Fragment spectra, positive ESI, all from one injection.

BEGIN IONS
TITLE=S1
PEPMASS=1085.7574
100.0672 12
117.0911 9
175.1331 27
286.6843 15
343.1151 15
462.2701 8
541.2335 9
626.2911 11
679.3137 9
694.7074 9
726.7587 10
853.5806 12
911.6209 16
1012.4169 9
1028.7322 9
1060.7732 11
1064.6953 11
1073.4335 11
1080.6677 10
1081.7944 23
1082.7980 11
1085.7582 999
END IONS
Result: Composition C54H110NaO19+; not identified further. Another ion of the same compound would help confirm this. tR 413 s.

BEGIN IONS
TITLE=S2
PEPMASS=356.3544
77.0056 26
81.0729 44
83.0842 36
93.0353 35
93.0692 26
95.0859 51 C7H11+
97.1002 66 C7H13+
100.0773 27
114.0866 30
118.0753 40
131.0886 32
135.1184 40
212.1963 41
303.3063 43 C22H39+ (2 H2O + NH3 lost)
321.3175 102 C22H41O+ (H2O + NH3 lost)
322.3239 33
331.3072 83
332.3040 50
338.3419 999 C22H44NO+ (H2O lost)
339.3474 171
354.3243 55
356.3514 29 precursor
END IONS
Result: Ion C22H46NO2+, likely [M+H]+ of C22H45NO2; structure open. tR 419 s.

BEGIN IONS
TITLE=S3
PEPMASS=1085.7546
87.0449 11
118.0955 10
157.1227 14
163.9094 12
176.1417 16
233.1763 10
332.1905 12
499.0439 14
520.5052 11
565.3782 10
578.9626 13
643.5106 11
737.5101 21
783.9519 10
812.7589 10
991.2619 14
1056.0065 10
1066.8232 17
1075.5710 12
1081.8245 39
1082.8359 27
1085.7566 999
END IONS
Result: Composition C54H110NaO19+; not identified further. Another ion of the same compound would help confirm this. tR 411 s.

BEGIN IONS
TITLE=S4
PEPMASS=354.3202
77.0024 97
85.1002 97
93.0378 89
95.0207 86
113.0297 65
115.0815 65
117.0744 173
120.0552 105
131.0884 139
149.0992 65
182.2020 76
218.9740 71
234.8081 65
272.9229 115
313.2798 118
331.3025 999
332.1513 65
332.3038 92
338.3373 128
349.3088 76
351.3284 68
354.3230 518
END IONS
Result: By mass alone: 85.1002 C6H13+. Formula: undetermined. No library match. tR 441 s.

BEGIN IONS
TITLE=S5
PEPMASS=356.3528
77.0039 30
83.0871 78
95.0161 23
97.1002 47 C7H13+
111.1184 27
117.0710 28
125.1314 41 C9H17+
149.1339 44
163.1483 27
268.2608 31
303.3092 22
313.2881 43
321.3167 66 C22H41O+ (H2O + NH3 lost)
322.3182 24
331.2960 73
332.3086 24
338.3418 999 C22H44NO+ (H2O lost)
339.2929 25
339.3482 197
340.3457 30
349.3092 23
354.3163 47
END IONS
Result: Ion C22H46NO2+, likely [M+H]+ of C22H45NO2; structure open. A better scan would help confirm this. tR 421 s.

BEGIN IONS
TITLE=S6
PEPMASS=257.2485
83.0490 21 C5H7O+
83.0862 59 C6H11+
85.1022 112 C6H13+
89.0596 68
90.0630 23
97.0661 35 C6H9O+
97.1002 74 C7H13+
98.0678 21
99.1185 22
101.0594 39 C5H9O2+
103.0744 83 C5H11O2+
107.0851 31 C8H11+
109.0984 23
117.0912 45 C6H13O2+
121.1008 27 C9H13+
129.0905 20 C7H13O2+
131.1051 27
149.1295 25
173.1533 35 C10H21O2+ (C6H12 lost)
177.1519 27
191.1653 33
257.2480 999 precursor
END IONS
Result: Likely Palmitic acid, CCCCCCCCCCCCCCCC(=O)O or a close isomer (C16H32O2, [M+H]+). Likely class: Fatty Acyls. tR 449 s.
Chance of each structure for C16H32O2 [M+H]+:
  Methyl pentadecanoate, CCCCCCCCCCCCCCC(=O)OC: 0.30
  Palmitic acid, CCCCCCCCCCCCCCCC(=O)O: 0.20
  8,12-dimethyltetradecanoic acid, CCC(C)CCCC(C)CCCCCCC(=O)O: 0.03
  something else: 0.47

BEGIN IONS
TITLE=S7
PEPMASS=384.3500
77.0040 68
81.0678 82
111.1154 47
125.1037 45
129.1066 68
137.1280 61
139.1169 49
149.1349 45
199.1664 49
212.1983 61
219.2123 125
240.2203 45
251.2263 59
252.2412 45
255.2565 68
303.3131 78
320.3293 45 C22H42N+ (CH2O2 + H2O lost)
321.3194 172
338.1936 45
338.3410 999 C22H44NO+ (CH2O2 lost)
339.3453 280
363.8015 52
END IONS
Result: Ion C23H46NO3+, likely [M+H]+ of C23H45NO3; structure open. A better scan would help confirm this. tR 456 s.
Chance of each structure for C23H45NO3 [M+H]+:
  2-amino-8-oxotricosanoic acid, CCCCCCCCCCCCCCCC(=O)CCCCCC(N)C(=O)O: 0.13
  23-amino-23-oxotricosanoic acid, NC(=O)CCCCCCCCCCCCCCCCCCCCCC(=O)O: 0.05
  something else: 0.82

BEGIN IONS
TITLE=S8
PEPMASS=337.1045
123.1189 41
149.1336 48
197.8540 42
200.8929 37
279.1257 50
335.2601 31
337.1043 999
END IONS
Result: Composition C18H18NaO5+; not identified further. Another ion of the same compound would help confirm this. tR 436 s.

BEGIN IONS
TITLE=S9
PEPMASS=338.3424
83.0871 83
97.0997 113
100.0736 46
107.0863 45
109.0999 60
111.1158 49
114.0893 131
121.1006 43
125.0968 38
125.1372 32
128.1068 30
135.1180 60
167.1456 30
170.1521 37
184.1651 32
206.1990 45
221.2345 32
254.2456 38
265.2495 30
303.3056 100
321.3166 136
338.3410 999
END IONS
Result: Likely the lipid FA 22:1 amide (C22H43NO, [M+H]+). tR 420 s.

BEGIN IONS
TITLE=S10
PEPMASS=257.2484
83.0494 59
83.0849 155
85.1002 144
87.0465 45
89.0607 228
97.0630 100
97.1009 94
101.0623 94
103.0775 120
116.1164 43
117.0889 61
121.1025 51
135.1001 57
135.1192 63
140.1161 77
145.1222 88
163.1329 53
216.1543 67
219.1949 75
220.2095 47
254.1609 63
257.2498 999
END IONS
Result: Ion C16H33O2+, likely [M+H]+ of C16H32O2; structure open. tR 447 s.

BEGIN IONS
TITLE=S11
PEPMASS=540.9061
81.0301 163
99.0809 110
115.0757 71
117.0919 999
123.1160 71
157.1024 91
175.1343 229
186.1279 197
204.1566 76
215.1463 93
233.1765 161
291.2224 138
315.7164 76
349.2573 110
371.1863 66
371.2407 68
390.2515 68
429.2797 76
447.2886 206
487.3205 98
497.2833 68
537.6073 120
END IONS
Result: By mass alone: 157.1024 C12H13+, 117.0919 C6H13O2+. Formula: undetermined. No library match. tR 411 s.

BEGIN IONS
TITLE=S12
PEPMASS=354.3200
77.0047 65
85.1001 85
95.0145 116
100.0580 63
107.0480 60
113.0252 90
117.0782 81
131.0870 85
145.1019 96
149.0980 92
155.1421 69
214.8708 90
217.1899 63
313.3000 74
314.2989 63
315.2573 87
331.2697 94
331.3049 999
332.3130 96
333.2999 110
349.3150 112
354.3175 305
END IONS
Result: By mass alone: 145.1019 C11H13+, 85.1001 C6H13+. Formula: undetermined. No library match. tR 442 s.

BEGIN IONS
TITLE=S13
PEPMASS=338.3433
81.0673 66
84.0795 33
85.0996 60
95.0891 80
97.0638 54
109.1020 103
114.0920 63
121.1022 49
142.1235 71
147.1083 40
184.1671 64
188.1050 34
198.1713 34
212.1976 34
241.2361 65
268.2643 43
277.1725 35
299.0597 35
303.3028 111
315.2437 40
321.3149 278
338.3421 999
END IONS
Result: Likely the lipid FA 22:1 amide (C22H43NO, [M+H]+). tR 419 s.

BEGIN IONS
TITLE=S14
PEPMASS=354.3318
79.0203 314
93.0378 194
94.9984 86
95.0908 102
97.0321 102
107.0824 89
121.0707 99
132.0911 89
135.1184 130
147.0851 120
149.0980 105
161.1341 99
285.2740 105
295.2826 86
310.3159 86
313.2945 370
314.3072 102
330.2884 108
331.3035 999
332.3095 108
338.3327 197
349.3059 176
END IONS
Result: Formula: undetermined. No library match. tR 426 s.

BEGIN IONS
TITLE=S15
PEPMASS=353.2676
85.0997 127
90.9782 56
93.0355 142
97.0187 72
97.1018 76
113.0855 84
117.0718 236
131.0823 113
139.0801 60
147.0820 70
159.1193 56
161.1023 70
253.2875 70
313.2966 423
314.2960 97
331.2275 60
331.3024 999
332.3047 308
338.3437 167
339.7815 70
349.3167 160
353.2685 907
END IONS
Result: Best ion formula, uncertain: C21H37O4+. A better scan would help confirm this. Much of the strong signal is not assigned to this ion. tR 423 s.

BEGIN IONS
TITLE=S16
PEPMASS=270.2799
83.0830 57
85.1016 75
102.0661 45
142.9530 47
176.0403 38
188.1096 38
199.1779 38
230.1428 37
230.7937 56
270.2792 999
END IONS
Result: Best ion formula, uncertain: C17H36NO+. tR 427 s.

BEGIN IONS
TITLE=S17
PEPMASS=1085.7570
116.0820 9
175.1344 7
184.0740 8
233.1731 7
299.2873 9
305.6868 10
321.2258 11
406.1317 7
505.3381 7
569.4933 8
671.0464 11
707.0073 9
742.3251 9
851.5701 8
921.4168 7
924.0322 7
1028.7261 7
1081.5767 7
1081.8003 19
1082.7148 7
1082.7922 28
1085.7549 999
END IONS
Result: Composition C54H110NaO19+; not identified further. Another ion of the same compound would help confirm this. tR 412 s.

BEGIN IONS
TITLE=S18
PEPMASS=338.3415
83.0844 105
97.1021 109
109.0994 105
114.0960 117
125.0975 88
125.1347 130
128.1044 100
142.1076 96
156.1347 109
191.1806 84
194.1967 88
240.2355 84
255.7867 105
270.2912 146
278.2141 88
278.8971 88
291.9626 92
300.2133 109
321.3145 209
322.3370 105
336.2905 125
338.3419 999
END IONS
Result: Ion C22H44NO+, likely [M+H]+ of C22H43NO; structure open. tR 418 s.

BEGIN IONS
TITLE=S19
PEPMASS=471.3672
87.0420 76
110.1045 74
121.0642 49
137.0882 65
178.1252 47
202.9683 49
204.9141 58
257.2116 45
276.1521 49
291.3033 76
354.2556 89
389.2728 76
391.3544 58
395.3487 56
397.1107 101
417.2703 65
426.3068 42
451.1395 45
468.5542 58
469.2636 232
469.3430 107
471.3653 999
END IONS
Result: Losses from the precursor: C2H7N to 426.3068, C6H12O6 to 291.3033. Formula: undetermined. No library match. tR 452 s.

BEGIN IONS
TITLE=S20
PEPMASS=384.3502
83.0841 73
97.1015 54 C7H13+
101.0539 59
121.1019 41 C9H13+
128.1067 79 C7H14NO+
139.1433 41
149.1329 73 C11H17+
153.1224 37
153.1675 54
179.0400 44
184.0705 39
194.2085 64
252.8757 39
304.2767 44
310.2525 44
338.3431 999 C22H44NO+ (CH2O2 lost)
339.2420 44
339.3459 218
359.3379 44
366.0286 47
373.9716 37
382.2982 37
END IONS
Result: Ion C23H46NO3+, likely [M+H]+ of C23H45NO3; structure open. A better scan would help confirm this. tR 457 s.

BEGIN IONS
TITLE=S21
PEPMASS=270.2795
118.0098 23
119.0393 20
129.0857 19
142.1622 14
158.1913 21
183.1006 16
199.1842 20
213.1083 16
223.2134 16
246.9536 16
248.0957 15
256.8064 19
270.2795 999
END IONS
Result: Best ion formula, uncertain: C17H36NO+. A better scan would help confirm this. tR 431 s.

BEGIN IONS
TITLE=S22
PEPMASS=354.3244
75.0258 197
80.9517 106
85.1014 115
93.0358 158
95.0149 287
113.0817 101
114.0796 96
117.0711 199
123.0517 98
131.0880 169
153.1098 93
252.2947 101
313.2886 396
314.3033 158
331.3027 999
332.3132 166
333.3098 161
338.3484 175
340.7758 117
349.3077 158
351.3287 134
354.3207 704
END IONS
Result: By mass alone: 117.0711 C9H9+, 85.1014 C6H13+. Formula: undetermined. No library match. tR 431 s.

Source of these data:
Mass spectrometer: impact
Run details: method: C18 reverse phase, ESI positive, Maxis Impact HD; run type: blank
Dataset: Malawi Legume Study
Keywords: Stool, metabolomics
